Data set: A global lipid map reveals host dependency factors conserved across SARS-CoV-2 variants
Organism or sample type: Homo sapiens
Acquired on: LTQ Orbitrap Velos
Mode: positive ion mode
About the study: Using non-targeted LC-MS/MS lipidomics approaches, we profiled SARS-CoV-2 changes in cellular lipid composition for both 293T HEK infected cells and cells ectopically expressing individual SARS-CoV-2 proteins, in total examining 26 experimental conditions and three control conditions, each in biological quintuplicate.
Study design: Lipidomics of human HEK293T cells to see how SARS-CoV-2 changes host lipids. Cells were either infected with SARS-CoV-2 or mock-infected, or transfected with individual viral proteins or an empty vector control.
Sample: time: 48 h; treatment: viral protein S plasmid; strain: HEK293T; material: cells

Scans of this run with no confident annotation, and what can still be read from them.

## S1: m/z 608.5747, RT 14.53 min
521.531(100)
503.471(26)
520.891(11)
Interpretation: Reads as inorganic or metal-containing ion.

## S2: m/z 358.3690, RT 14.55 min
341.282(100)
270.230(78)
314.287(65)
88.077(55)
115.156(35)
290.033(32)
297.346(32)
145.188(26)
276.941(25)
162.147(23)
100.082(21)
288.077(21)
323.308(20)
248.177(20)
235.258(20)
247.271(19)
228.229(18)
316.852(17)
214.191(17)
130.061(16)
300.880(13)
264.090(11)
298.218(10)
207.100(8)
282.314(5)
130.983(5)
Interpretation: Tentative composition C22H48NO2+.

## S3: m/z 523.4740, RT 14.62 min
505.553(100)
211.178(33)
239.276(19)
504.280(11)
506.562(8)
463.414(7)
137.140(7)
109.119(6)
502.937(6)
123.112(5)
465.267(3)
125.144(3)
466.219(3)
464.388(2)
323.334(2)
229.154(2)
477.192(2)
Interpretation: Composition C33H63O4+; not identified further. This scan alone may not settle the call. Some main peaks are unassigned, so the spectrum may be mixed.
